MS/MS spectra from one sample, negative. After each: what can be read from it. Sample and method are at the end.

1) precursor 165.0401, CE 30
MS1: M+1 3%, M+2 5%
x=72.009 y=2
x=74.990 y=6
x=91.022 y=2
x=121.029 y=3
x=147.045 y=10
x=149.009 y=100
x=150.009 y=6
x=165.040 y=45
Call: Tentative composition C5H9O6-. The call may need more than this one scan. (p = 0.56). tR 4.7 min.
Peak assignments: 165.040: C5H9O6- precursor; 149.009: C4H5O6- (CH4 lost)
Ranked candidates for C5H10O6 [M-H]-: Xylonic acid, O=C(O)C(O)C(O)C(O)CO, p=33%; other, p=67%

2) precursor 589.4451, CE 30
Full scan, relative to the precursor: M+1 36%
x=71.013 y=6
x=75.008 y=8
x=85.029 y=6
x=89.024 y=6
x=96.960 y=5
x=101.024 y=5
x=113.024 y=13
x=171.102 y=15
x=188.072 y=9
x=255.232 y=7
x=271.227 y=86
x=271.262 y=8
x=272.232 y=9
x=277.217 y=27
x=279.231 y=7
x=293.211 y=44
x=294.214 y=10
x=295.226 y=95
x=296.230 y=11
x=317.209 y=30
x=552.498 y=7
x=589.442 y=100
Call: Tentative composition C36H61O6-. A better scan would help confirm this. (p = 0.78). tR 4.6 min.
Peak assignments: 589.442: C36H61O6- precursor; 295.226: C18H31O3-; 293.211: C18H29O3-; 279.231: C18H31O2-; 277.217: C18H29O2-; 271.227: C16H31O3-; 255.232: C16H31O2-; 171.102: C9H15O3-; 113.024: C5H5O3-; 101.024: C4H5O3-; 89.024: C3H5O3-; 85.029: C4H5O2-; 75.008: C2H3O3-; 71.013: C3H3O2-

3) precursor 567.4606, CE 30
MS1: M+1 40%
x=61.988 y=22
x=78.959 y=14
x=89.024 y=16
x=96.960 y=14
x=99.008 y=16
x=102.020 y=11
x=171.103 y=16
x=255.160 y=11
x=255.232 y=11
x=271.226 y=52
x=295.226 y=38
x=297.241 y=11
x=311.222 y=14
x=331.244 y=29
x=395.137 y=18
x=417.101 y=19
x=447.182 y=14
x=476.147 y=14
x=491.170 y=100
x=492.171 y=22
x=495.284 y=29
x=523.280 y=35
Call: Tentative composition C34H63O6-. Some main peaks are unassigned, so the spectrum may be mixed. tR 4.6 min.

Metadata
Organism: Medicago sativa (alfalfa silage)
Mass spectrometer: Thermo Orbitrap Exploris 120
Material: alfalfa silage
Treatment: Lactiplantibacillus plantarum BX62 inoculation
Method: negative mode
This injection: sample source: BX62 Silage; factor: BX62 inoculation; chromatography: Reversed phase; Phenomenex Kinetex HILIC (50 x 2.1 mm, 2.6 μm)
Dataset: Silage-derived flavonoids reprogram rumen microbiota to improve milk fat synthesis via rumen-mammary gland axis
